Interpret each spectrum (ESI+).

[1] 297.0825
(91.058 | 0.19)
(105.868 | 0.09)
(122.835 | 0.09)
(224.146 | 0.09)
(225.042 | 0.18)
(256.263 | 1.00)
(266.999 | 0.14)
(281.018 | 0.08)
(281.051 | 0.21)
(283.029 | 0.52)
Reads as metal adduct ion. Estimated probability 0.76. tR 3.6 min.

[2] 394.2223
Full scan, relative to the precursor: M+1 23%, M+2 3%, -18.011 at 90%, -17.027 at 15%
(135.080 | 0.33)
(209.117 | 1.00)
Likely Bisphenol A bis(2,3-dihydroxypropyl) ether, CC(C)(c1ccc(OCC(O)CO)cc1)c1ccc(OCC(O)CO)cc1 (C21H28O6, [M+NH4]+). Estimated probability 0.85. tR 3.6 min.
Structure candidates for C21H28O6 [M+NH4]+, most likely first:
  Bisphenol A bis(2,3-dihydroxypropyl) ether, CC(C)(c1ccc(OCC(O)CO)cc1)c1ccc(OCC(O)CO)cc1 (0.85)
  none of these (0.15)
Peak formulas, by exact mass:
  m/z 135.080 C9H11O+
  m/z 209.117 C12H17O3+ from *C(C)(C)c1ccc(OCC(O)CO)cc1

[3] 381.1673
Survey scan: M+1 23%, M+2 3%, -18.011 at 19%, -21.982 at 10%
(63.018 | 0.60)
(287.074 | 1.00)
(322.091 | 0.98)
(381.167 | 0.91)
Ion formula C21H26NaO5+; adduct and structure open. This ion alone may not settle the call. Some main peaks are unassigned, so the spectrum may be mixed. tR 3.7 min.

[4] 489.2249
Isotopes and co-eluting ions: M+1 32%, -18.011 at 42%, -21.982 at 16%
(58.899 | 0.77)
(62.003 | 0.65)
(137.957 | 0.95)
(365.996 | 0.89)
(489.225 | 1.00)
Ion formula C28H34NaO6+; adduct and structure open. This ion alone may not settle the call. Some main peaks are unassigned, so the spectrum may be mixed. tR 3.6 min.

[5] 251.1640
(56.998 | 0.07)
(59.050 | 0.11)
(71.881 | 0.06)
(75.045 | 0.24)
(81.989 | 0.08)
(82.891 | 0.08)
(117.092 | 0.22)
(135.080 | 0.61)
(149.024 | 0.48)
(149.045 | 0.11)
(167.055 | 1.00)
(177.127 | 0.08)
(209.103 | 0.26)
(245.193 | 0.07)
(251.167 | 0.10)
Ion formula probably C15H23O3+. May be an in-source fragment. Some main peaks are unassigned, so the spectrum may be mixed. The spectrum may be mixed. tR 3.6 min.

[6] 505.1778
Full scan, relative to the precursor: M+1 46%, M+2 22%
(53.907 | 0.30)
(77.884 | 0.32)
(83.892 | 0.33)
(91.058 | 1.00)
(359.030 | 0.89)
Reads as siloxane background ion. This scan alone may not settle the call. Estimated probability 0.93. tR 3.7 min.

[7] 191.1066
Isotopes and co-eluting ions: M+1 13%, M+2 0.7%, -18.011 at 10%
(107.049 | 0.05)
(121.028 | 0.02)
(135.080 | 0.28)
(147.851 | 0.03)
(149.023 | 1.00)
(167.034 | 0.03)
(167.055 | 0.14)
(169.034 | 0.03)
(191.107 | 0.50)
Ion formula C12H15O2+; adduct and structure open. This ion alone may not settle the call. Some main peaks are unassigned, so the spectrum may be mixed. tR 3.6 min.

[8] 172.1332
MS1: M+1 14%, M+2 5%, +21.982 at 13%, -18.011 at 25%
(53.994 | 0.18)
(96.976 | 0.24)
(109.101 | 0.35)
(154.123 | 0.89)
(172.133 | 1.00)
C9H18NO2+; most likely C9H17NO2 as [M+H]+. No structure assigned. Estimated probability 0.83. tR 3.7 min.
Structure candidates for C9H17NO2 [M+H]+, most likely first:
  gabapentin, NCC1(CC(=O)O)CCCCC1 (0.43)
  3-[(2S)-3-hydroxy-2-methylpropyl]-5-methylpyrrolidin-2-one, CC(CO)CC1CC(C)NC1=O (0.04)
  none of these (0.53)
Peak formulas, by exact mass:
  m/z 109.101 C8H13+
  m/z 154.123 C9H16NO+
  m/z 172.133 precursor

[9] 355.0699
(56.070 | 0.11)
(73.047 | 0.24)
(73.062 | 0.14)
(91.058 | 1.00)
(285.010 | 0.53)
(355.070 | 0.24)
Reads as siloxane background ion. This scan alone may not settle the call. Estimated probability 0.93. tR 3.7 min.

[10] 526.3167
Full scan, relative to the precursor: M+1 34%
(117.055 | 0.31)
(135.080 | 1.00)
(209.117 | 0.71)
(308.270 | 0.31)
C31H44NO6+; most likely C31H40O6 as [M+NH4]+. No structure assigned. This scan alone may not settle the call. Estimated probability 0.87. tR 3.7 min.
Structure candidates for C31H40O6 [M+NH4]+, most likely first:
  CC(C)OCC(O)COc1ccc(C(C)(C)c2ccc(OCC(O)COCc3ccccc3)cc2)cc1 (in silico) (0.17)
  none of these (0.83)
Peak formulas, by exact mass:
  m/z 117.055 C5H9O3+
  m/z 135.080 C9H11O+
  m/z 209.117 C12H17O3+

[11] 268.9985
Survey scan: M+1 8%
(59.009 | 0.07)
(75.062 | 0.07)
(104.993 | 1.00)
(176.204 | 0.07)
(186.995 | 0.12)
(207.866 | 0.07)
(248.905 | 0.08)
Reads as salt cluster ion (C6H9O6Na4+). This scan alone may not settle the call. Estimated probability 0.95. tR 3.7 min.

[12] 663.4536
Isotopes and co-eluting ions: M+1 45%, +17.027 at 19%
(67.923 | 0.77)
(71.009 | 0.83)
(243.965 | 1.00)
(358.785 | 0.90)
Ion formula probably C42H64O4P+. This scan alone may not settle the call. Some main peaks are unassigned, so the spectrum may be mixed. tR 3.6 min.

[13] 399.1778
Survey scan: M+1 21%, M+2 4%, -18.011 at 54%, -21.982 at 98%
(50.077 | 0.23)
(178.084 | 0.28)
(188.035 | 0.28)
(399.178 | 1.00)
Ion formula C21H28NaO6+; adduct and structure open. This ion alone may not settle the call. tR 3.6 min.

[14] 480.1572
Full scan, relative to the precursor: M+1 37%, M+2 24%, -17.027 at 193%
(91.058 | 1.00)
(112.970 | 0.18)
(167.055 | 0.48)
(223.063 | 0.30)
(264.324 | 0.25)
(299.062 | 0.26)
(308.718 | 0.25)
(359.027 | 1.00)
Reads as siloxane background ion. Estimated probability 0.95. tR 3.6 min.

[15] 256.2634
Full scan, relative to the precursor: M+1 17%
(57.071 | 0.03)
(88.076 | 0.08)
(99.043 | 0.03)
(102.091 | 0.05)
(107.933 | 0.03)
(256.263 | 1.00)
C16H34NO+; most likely C16H33NO as [M+H]+. No structure assigned. Estimated probability 0.80. tR 3.7 min.
Structure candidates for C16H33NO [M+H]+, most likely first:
  4-Dodecylmorpholine, CCCCCCCCCCCCN1CCOCC1 (0.30)
  Palmitamide, CCCCCCCCCCCCCCCC(N)=O (0.10)
  none of these (0.60)
Peak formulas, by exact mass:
  m/z 57.071 C4H9+
  m/z 88.076 C4H10NO+
  m/z 102.091 C5H12NO+
  m/z 256.263 precursor

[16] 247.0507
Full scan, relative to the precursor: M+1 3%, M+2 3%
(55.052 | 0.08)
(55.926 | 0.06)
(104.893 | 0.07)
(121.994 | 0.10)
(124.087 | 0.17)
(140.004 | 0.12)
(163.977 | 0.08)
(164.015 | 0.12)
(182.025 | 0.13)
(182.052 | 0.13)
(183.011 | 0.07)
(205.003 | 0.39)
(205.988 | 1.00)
Reads as inorganic or metal-containing ion. This scan alone may not settle the call. Estimated probability 0.78. tR 3.6 min.

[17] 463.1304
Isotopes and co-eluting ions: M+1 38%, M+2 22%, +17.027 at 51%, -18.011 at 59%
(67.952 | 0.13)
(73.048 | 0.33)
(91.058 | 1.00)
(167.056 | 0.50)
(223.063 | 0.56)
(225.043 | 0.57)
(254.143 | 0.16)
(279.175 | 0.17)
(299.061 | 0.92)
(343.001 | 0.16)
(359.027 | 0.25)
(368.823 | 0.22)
Ion formula probably C23H22F3N2O3S+. Estimated probability 0.90. tR 3.6 min.
Peak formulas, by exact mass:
  m/z 91.058 C4H11S+
  m/z 223.063 C14H9NO2+•

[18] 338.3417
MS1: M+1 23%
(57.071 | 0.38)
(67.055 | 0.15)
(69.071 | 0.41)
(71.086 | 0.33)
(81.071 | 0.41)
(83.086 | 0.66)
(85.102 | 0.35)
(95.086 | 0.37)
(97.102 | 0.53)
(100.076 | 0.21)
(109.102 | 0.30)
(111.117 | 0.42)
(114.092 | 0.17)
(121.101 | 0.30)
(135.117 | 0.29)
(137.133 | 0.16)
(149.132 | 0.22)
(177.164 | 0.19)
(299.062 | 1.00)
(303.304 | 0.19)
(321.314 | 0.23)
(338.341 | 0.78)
Ion formula C22H44NO+; adduct and structure open. Class: Fatty Acyls. Estimated probability 1.00. tR 3.6 min.
Peak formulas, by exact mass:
  m/z 57.071 C4H9+
  m/z 67.055 C5H7+
  m/z 69.071 C5H9+
  m/z 71.086 C5H11+
  m/z 81.071 C6H9+
  m/z 83.086 C6H11+
  m/z 85.102 C6H13+
  m/z 95.086 C7H11+
  m/z 97.102 C7H13+
  m/z 100.076 C5H10NO+
  m/z 109.102 C8H13+
  m/z 111.117 C8H15+
  m/z 114.092 C6H12NO+
  m/z 121.101 C9H13+
  m/z 135.117 C10H15+
  m/z 137.133 C10H17+
  m/z 149.132 C11H17+
  m/z 177.164 C13H21+
  m/z 338.341 precursor

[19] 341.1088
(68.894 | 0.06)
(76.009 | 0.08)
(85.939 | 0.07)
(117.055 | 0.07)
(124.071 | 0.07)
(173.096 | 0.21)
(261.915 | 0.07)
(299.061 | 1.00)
Reads as siloxane background ion. This scan alone may not settle the call. Estimated probability 0.93. tR 3.7 min.

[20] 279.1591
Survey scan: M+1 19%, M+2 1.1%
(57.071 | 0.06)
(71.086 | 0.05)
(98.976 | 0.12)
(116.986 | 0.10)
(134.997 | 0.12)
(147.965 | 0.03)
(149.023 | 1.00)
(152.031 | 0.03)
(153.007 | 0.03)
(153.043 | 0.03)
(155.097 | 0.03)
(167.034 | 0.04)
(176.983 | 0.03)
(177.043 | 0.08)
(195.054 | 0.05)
Tentatively MEHP, CCCCC(CC)COC(=O)c1ccccc1C(=O)O (C16H22O4, [M+H]+). Estimated probability 0.55. tR 3.7 min.
Structure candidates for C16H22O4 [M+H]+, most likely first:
  MEHP, CCCCC(CC)COC(=O)c1ccccc1C(=O)O (0.55)
  Dibutyl phthalate, CCCCOC(=O)c1ccccc1C(=O)OCCCC (0.08)
  Octyl hydrogen phthalate, CCCCCCCCOC(=O)c1ccccc1C(=O)O (0.06)
  Diisobutyl phthalate, CC(C)COC(=O)c1ccccc1C(=O)OCC(C)C (0.04)
  none of these (0.27)
Peak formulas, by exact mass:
  m/z 57.071 C4H9+
  m/z 71.086 C5H11+
  m/z 149.023 C8H5O3+

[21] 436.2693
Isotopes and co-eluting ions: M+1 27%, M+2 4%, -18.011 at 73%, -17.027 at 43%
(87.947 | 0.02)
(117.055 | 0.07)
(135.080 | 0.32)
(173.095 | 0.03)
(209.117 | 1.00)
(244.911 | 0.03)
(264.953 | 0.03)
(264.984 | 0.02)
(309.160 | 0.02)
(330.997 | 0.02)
Likely CC(C)OCC(O)COc1ccc(C(C)(C)c2ccc(OCC(O)CO)cc2)cc1 (C24H34O6, [M+NH4]+). Estimated probability 0.78. tR 3.7 min.
Structure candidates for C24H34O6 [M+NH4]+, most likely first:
  CC(C)OCC(O)COc1ccc(C(C)(C)c2ccc(OCC(O)CO)cc2)cc1 (0.78)
  none of these (0.22)
Peak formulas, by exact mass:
  m/z 117.055 C5H9O3+
  m/z 135.080 C9H11O+
  m/z 209.117 C12H17O3+

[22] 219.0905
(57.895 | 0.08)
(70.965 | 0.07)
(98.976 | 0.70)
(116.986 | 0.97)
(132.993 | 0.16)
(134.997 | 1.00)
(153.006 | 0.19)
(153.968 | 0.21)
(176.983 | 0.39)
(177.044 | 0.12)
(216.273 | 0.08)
Reads as calcium adduct ion (CaC8H19O4+). Estimated probability 0.91. The spectrum may be mixed. tR 3.7 min.

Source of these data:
Species: Homo sapiens
MS platform: Thermo Scientific Q Exactive Orbitrap
This injection: method: lipidomics positive mode; clinical group: secondary progressive multiple sclerosis; material: cerebrospinal fluid; time: 1 month after transplantation; treatment: intracerebroventricular transplantation of allogeneic neural stem cells; time group: FU1
Dataset: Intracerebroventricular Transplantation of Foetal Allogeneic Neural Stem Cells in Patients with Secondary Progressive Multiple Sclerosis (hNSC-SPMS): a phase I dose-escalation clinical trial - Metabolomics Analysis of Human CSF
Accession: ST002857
